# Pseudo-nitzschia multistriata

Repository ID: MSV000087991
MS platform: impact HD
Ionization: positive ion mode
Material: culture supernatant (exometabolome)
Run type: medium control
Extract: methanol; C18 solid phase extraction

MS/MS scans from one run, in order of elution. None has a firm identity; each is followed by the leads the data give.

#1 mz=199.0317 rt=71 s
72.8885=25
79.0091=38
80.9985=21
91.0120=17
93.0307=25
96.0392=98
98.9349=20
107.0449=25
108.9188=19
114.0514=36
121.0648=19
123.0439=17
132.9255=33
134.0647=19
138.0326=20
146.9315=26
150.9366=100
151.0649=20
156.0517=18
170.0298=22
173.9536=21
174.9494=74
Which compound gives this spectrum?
By mass alone: 121.0648 C8H9O+.

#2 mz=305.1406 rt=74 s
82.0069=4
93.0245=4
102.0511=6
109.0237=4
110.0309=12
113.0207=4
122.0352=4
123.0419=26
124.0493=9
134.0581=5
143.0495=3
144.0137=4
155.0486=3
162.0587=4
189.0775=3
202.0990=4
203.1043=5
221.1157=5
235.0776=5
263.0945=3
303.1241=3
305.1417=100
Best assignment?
By mass alone: 122.0352 C5H4N3O+.

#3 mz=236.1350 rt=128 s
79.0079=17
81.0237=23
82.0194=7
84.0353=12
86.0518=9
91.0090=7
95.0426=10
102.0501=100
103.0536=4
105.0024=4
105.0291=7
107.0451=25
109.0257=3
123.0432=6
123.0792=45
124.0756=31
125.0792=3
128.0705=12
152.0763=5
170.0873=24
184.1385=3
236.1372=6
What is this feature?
By mass alone: 128.0705 C6H10NO2+, 124.0756 C7H10NO+.

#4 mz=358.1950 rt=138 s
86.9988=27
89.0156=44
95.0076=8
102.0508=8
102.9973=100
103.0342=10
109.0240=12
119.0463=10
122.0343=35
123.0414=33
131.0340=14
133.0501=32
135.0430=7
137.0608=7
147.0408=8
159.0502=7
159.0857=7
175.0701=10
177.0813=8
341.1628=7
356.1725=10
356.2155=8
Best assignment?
By mass alone: 131.0340 C5H7O4+.

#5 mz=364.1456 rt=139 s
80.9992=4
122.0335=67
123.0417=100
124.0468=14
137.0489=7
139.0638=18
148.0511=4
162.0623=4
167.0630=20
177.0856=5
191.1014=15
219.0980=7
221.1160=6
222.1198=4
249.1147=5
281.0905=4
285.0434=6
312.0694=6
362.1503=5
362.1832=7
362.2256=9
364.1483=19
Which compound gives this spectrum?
No confident match or formula.

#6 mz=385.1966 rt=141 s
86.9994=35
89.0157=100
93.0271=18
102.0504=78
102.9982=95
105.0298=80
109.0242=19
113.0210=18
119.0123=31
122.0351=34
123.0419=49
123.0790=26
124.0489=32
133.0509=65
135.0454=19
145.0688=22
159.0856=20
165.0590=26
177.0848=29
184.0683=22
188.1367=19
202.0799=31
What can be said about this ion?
By mass alone: 133.0509 C6H5N4+, 122.0351 C5H4N3O+.

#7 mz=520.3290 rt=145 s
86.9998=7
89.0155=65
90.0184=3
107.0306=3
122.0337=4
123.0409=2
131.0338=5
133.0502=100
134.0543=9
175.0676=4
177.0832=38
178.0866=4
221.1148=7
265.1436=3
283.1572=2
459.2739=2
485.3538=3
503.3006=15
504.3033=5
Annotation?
Mass differences fit NH3 to 503.3006. By mass alone: 131.0338 C5H7O4+.

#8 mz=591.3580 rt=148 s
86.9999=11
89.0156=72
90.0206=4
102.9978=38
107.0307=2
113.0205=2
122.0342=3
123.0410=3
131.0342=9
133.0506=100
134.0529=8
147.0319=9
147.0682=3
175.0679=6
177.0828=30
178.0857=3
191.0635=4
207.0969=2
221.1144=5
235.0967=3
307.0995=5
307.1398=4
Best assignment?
By mass alone: 133.0506 C6H5N4+, 131.0342 C5H7O4+.

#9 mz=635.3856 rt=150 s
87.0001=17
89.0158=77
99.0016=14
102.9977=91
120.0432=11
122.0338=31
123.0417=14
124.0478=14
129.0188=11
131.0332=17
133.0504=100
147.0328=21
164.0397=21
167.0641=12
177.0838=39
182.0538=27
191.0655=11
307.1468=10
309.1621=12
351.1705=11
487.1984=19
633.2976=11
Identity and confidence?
By mass alone: 129.0188 C5H5O4+.

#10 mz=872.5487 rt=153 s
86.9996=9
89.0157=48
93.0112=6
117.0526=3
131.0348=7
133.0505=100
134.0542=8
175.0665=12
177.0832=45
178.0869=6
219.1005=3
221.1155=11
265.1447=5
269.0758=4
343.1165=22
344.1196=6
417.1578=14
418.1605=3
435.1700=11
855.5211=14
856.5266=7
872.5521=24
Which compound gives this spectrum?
Mass differences fit NH3 to 855.5211. By mass alone: 133.0505 C6H5N4+.

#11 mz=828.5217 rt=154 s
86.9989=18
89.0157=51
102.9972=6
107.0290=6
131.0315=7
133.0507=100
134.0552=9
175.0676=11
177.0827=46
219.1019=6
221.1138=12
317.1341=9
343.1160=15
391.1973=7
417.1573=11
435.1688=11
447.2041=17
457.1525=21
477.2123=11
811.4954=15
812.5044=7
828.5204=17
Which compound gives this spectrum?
Mass differences fit NH3 to 811.4954. By mass alone: 133.0507 C6H5N4+.

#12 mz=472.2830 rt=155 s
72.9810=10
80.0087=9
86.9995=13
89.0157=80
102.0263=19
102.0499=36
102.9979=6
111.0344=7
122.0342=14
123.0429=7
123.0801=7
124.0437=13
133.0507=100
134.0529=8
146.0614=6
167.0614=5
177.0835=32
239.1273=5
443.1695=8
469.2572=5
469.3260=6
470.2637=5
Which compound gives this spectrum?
By mass alone: 133.0507 C6H5N4+, 123.0801 C8H11O+.

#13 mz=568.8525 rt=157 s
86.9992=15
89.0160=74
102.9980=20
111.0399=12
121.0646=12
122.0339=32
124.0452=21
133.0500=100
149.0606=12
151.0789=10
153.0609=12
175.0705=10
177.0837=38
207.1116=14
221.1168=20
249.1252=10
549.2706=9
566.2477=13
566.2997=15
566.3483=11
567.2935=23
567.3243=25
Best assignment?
By mass alone: 121.0646 C8H9O+.

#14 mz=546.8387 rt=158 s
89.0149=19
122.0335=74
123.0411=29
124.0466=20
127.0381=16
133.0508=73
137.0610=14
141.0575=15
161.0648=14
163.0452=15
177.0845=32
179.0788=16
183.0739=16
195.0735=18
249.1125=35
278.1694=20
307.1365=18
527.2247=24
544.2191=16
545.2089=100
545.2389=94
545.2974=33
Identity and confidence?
By mass alone: 133.0508 C6H5N4+.

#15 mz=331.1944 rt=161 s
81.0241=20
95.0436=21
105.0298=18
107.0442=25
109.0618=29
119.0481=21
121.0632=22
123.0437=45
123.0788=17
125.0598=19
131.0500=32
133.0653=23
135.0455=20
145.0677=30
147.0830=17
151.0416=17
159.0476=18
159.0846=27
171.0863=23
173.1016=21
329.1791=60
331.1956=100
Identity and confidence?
By mass alone: 125.0598 C7H9O2+.

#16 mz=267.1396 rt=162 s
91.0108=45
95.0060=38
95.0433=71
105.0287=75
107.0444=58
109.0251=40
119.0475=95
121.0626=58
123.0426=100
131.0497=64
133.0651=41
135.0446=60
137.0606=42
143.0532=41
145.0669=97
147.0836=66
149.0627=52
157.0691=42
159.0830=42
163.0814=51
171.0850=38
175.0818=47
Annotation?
No confident match or formula.

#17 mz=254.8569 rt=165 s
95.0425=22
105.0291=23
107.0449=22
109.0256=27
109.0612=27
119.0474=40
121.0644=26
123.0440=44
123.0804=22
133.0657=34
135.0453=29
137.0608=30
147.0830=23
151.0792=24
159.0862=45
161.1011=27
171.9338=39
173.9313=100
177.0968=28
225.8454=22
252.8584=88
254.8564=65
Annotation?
Unassigned.

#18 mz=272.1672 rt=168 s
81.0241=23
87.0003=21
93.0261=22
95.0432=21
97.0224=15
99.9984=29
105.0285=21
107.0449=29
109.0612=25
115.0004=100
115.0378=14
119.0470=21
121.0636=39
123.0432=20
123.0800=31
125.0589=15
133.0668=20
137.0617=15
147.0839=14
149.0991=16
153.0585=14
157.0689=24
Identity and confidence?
By mass alone: 123.0800 C8H11O+.

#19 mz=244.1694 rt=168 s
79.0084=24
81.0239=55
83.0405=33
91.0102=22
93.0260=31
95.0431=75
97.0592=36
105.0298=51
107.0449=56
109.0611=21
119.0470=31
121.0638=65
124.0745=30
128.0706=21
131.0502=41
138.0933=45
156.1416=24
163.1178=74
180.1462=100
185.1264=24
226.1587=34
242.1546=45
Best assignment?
Mass differences fit H2O to 226.1587.

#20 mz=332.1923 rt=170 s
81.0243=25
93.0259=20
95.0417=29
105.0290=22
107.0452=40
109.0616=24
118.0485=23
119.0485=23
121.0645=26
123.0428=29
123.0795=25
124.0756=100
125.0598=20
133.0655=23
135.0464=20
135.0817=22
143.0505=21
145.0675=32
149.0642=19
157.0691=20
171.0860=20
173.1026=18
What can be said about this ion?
By mass alone: 125.0598 C7H9O2+, 124.0756 C7H10NO+, 121.0645 C8H9O+.

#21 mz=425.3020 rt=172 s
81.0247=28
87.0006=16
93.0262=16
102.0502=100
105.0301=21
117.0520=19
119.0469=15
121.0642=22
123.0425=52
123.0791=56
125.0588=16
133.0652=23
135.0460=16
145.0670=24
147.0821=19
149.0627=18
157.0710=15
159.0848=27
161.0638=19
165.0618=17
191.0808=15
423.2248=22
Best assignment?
Unknown.

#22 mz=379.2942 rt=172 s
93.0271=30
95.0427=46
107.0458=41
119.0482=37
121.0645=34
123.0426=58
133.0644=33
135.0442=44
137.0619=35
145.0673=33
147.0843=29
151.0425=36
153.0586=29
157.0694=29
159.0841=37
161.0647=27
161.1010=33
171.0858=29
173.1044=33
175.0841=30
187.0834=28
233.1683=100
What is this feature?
By mass alone: 133.0644 C9H9O+, 121.0645 C8H9O+.
